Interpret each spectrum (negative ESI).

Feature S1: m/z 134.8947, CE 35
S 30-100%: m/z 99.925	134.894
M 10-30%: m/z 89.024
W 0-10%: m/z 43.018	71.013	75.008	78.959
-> Likely inorganic or metal-containing ion. This scan alone may not settle the call. RT 1.4 min.

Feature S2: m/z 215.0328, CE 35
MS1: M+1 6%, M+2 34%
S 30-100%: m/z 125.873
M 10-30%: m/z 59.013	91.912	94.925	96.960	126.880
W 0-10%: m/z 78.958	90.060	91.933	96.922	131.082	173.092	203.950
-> Likely inorganic or metal-containing ion. RT 1.4 min.

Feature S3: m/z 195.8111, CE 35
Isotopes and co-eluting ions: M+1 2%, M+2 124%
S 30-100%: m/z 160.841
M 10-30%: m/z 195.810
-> Likely inorganic or metal-containing ion. RT 1.4 min.

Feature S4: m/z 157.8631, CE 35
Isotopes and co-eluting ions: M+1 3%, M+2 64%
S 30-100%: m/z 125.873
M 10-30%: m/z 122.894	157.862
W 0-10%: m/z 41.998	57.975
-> Likely inorganic or metal-containing ion. This scan alone may not settle the call. RT 1.4 min.

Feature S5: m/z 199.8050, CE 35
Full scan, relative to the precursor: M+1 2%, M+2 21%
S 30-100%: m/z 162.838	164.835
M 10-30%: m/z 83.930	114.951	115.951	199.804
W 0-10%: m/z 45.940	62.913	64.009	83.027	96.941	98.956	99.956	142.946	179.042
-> Likely inorganic or metal-containing ion. RT 1.4 min.

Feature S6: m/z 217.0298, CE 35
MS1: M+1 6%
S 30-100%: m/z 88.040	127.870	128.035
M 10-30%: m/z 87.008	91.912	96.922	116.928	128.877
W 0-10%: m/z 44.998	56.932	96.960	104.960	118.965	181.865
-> Likely inorganic or metal-containing ion. RT 1.4 min.

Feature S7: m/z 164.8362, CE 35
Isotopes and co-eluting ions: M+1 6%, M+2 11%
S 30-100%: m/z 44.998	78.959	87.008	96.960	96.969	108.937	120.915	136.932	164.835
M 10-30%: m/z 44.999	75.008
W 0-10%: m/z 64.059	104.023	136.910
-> Likely inorganic or metal-containing ion. RT 1.4 min.

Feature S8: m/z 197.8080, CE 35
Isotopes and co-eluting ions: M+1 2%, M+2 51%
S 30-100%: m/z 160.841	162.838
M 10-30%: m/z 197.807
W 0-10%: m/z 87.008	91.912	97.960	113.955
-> Likely inorganic or metal-containing ion. RT 1.4 min.

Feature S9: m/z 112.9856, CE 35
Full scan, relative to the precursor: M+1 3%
S 30-100%: m/z 44.998	68.995 [CF3- (CO2 lost)]
-> Likely Trifluoroacetic acid, O=C(O)C(F)(F)F (C2HF3O2, [M-H]-). Class: Carboxylic acids and derivatives. RT 1.4 min.
Candidates for C2HF3O2 [M-H]-, with the chance of each: Trifluoroacetic acid, O=C(O)C(F)(F)F (0.81); not listed (0.19)

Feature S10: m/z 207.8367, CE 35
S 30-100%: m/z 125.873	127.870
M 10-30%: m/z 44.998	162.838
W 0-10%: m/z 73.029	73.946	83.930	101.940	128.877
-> Likely inorganic or metal-containing ion. RT 1.4 min.

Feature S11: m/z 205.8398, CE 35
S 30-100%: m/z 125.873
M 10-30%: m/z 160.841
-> Likely inorganic or metal-containing ion. RT 1.4 min.

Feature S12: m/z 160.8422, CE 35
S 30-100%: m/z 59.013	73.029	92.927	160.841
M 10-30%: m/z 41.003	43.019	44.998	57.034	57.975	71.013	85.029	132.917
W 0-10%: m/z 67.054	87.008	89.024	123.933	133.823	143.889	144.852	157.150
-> No confident formula. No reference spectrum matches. RT 1.4 min.

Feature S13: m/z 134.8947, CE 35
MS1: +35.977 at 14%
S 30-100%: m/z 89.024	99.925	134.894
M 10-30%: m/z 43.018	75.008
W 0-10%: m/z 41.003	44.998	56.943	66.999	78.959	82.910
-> Likely inorganic or metal-containing ion. This scan alone may not settle the call. RT 1.4 min.

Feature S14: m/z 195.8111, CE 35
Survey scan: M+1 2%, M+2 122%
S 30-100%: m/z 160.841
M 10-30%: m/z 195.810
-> Likely inorganic or metal-containing ion. This scan alone may not settle the call. RT 1.4 min.

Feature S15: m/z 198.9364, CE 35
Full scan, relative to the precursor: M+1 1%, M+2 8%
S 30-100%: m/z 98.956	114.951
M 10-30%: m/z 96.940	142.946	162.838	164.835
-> Likely inorganic or metal-containing ion. RT 1.4 min.

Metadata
Sample origin: Homo sapiens
Acquired on: Thermo Orbitrap Fusion Lumos Tribrid
Preparation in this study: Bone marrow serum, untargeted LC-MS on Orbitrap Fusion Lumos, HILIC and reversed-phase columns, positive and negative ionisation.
This injection: material: bone marrow serum; method: reversed-phase negative; clinical group: leukemia, short-term responder to CD19 CAR T therapy; time: day 28 after CAR T infusion; treatment: CD19 CAR T cell therapy
Dataset: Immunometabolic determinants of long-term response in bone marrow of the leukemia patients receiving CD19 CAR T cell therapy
